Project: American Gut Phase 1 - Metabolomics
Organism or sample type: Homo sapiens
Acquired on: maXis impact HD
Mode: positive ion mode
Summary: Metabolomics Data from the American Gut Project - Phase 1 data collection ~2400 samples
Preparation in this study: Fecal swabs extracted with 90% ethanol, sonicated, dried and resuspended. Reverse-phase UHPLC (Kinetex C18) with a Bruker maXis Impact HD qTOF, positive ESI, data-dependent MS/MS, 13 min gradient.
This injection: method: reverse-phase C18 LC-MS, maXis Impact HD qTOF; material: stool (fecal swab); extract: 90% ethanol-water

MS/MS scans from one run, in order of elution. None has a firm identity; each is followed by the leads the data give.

{"Title": "S1", "PrecursorMz": 260.1100, "RtSec": 32, "peaks": [[86.0956, 100, "C5H12N+ (C4H7NaO6 lost)"], [112.0755, 12, "C6H10NO+ (C3H9NaO5 lost)"], [132.0992, 12], [140.9818, 13], [171.1012, 11, "C9H15O3+ (H4NNaO3 lost)"], [180.0558, 11], [180.0760, 11], [201.0077, 13], [202.1076, 14], [229.0918, 11]]}
Interpretation: C9H19NNaO6+; most likely C9H19NO6 as [M+Na]+. No structure assigned. This ion alone may not settle the call. Confidence 0.70.

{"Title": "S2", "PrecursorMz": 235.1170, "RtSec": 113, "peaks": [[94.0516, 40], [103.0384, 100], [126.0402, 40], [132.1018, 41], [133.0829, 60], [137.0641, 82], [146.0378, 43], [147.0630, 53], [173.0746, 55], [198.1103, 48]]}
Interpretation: Low-mass fragments fit 132.1018 C6H14NO2+, 103.0384 C4H7O3+. Formula: undetermined. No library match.

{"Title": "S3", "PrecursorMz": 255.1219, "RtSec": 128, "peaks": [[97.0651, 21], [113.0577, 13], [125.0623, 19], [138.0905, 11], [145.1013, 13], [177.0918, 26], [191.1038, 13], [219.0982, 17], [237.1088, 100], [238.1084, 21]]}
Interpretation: Ion formula probably C13H19O5+.

{"Title": "S4", "PrecursorMz": 531.2191, "RtSec": 128, "peaks": [[277.0735, 12], [277.1028, 100, "C13H18NaO5+"], [278.1039, 16], [279.1174, 15, "C13H20NaO5+"], [297.0641, 6], [311.0798, 7], [378.1198, 7], [436.1896, 6], [512.1663, 7], [529.1609, 7]]}
Interpretation: Ion formula probably C26H36NaO10+. This scan alone may not settle the call. Confidence 0.72.

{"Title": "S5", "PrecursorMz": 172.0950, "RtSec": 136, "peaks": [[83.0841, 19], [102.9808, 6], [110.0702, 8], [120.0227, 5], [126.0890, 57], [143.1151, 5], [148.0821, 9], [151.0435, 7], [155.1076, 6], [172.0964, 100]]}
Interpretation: Mass differences fit CH2O2 to 126.0890. Low-mass fragments fit 110.0702 C5H8N3+, 83.0841 C6H11+. Formula: undetermined. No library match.

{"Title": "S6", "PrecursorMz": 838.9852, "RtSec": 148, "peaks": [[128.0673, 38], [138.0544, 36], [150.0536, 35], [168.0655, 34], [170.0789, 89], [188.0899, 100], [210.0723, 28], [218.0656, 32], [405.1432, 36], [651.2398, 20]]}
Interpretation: Low-mass fragments fit 138.0544 C7H8NO2+. Formula: undetermined. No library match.

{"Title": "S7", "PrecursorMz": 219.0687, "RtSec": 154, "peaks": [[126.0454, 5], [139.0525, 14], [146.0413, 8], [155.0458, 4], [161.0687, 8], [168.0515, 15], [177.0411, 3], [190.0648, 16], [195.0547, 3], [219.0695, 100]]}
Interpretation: Formula: undetermined. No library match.

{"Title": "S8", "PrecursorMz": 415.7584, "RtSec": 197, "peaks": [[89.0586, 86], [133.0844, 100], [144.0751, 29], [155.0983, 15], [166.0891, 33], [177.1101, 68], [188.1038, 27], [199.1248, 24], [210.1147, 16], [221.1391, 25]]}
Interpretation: Low-mass fragments fit 144.0751 C5H10N3O2+, 89.0586 C4H9O2+. Possible markers: 89.0586 (polyethylene glycol unit). Formula: undetermined. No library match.

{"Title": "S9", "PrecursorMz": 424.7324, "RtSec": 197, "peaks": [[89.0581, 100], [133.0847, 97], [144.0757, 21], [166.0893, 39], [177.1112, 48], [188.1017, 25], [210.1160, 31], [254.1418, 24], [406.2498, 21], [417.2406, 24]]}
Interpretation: Low-mass fragments fit 89.0581 C4H9O2+. Possible markers: 89.0581 (polyethylene glycol unit). Formula: undetermined. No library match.

{"Title": "S10", "PrecursorMz": 375.2144, "RtSec": 231, "peaks": [[133.1004, 21, "C10H13+"], [147.0805, 28], [159.0811, 32], [171.0788, 41, "C12H11O+"], [173.0951, 30, "C12H13O+"], [185.0952, 34, "C13H13O+ (C9H18O4 lost)"], [265.1552, 55, "C19H21O+ (C3H10O4 lost)"], [293.1867, 33, "C21H25O+ (CH6O4 lost)"], [339.1964, 100], [340.1995, 27]]}
Interpretation: C22H31O5+; most likely C22H30O5 as [M+H]+. No structure assigned. Class: Steroids and steroid derivatives. Confidence 0.94.

{"Title": "S11", "PrecursorMz": 307.0188, "RtSec": 254, "peaks": [[95.0844, 4], [191.9926, 4, "C9H6NS2+ (C4H5NO3 lost)"], [203.0250, 33, "C10H7N2OS+ (C3H4O2S lost)"], [214.2145, 10], [219.9886, 17], [220.9937, 5], [221.9836, 6], [229.0435, 6], [261.0133, 23, "C12H9N2OS2+ (CH2O2 lost)"], [307.0183, 100, "precursor"]]}
Interpretation: C13H11N2O3S2+; most likely C13H10N2O3S2 as [M+H]+. No structure assigned. Class: Carboxylic acids and derivatives. This scan alone may not settle the call. Confidence 0.91.
Structure candidates for C13H10N2O3S2 [M+H]+, most likely first: O=C(O)C1CSC(c2csc(-c3ccccc3O)n2)=N1 0.48; C=COc1ccc2nc(C3=NC(C(=O)O)CS3)sc2c1 0.05; O=C(O)C1CSC(C=Cc2nc3ccc(O)cc3s2)=N1 0.03; none of these 0.44

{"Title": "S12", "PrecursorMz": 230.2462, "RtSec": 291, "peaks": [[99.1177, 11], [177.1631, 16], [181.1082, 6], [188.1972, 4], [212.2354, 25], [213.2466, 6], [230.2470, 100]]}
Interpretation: Composition C14H32NO+; not identified further. This scan alone may not settle the call.

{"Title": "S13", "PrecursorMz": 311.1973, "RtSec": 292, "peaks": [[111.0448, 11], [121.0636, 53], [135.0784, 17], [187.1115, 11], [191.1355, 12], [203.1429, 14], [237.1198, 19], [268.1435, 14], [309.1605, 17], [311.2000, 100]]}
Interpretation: Formula: undetermined. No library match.

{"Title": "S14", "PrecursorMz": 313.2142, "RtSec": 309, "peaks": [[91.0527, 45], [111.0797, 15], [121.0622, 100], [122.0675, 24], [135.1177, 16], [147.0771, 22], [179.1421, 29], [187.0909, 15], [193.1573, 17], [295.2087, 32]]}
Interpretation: Composition C21H29O2+; not identified further. This scan alone may not settle the call. Much of the strong signal is not assigned to this ion.

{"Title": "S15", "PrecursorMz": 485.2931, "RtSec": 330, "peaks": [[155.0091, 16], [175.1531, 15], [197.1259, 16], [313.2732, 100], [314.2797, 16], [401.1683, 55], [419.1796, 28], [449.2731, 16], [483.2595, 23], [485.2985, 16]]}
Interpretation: Ion formula probably C26H45O6S+. This scan alone may not settle the call.
